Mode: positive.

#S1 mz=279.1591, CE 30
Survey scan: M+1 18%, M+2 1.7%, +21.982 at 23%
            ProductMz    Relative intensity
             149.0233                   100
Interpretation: Tentatively Dibutyl phthalate, CCCCOC(=O)c1ccccc1C(=O)OCCCC or a related isomer (C16H22O4, [M+H]+). tR 6.8 min.
Structure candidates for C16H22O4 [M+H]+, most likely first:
  0.44 Dibutyl phthalate, CCCCOC(=O)c1ccccc1C(=O)OCCCC
  0.06 Diisobutyl phthalate, CC(C)COC(=O)c1ccccc1C(=O)OCC(C)C
  0.05 Octyl hydrogen phthalate, CCCCCCCCOC(=O)c1ccccc1C(=O)O
  0.45 something else
Peak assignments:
  149.0233 C8H5O3+

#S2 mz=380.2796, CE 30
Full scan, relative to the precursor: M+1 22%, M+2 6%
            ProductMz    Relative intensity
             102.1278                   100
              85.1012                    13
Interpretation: Tentative composition C22H38NO4+. tR 6.9 min.
Peak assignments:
  85.1012 C6H13+
  102.1278 C6H16N+

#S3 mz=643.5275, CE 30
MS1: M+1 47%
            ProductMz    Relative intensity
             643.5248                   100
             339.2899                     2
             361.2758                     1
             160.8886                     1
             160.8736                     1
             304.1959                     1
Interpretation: Composition C39H72NaO5+; not identified further. This scan alone may not settle the call. tR 6.9 min.

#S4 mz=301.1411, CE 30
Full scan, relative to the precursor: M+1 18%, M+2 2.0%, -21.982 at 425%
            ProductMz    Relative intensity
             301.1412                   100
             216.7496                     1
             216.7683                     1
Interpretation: Composition C16H22NaO4+; not identified further. Another ion of the same compound would help confirm this. tR 6.9 min.

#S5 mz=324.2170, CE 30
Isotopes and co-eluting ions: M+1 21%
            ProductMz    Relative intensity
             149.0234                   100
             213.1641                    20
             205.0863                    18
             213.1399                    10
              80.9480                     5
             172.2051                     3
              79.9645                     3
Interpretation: Ion C18H30NO4+, likely [M+NH4]+ of C18H26O4; structure open. tR 6.9 min.
Structure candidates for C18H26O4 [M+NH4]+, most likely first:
  0.12 1-O-butyl 2-O-hexyl benzene-1,2-dicarboxylate, CCCCCCOC(=O)c1ccccc1C(=O)OCCCC
  0.88 something else
Peak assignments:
  149.0234 C8H5O3+
  213.1641 C16H21+

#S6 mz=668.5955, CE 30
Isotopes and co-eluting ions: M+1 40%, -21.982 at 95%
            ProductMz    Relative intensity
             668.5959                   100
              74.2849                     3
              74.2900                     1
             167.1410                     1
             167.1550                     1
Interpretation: Composition C42H79NNaO3+; not identified further. Another ion of the same compound would help confirm this. tR 6.9 min.

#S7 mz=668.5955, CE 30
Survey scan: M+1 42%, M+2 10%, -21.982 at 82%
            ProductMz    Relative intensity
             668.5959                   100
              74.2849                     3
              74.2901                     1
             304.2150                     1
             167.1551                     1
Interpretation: Composition C42H79NNaO3+; not identified further. Another ion of the same compound would help confirm this. tR 7.0 min.

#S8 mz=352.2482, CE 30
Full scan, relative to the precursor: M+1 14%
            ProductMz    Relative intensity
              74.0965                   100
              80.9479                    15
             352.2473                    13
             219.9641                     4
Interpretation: Tentative composition C20H34NO4+. tR 7.0 min.
Peak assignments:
  74.0965 C4H12N+
  352.2473 C20H34NO4+ (precursor)

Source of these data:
Species: Homo sapiens
Mass spectrometer: Thermo Q Exactive HF hybrid Orbitrap
Study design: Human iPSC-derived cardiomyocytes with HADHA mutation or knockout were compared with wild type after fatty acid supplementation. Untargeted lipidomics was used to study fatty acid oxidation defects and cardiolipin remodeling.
Mass range: lowmz
Method: reversed phase C18, positive mode
Material: iPSC-derived cardiomyocytes
Genotype: wild type
Treatment: fatty acid supplementation
Time: 12 days
Project: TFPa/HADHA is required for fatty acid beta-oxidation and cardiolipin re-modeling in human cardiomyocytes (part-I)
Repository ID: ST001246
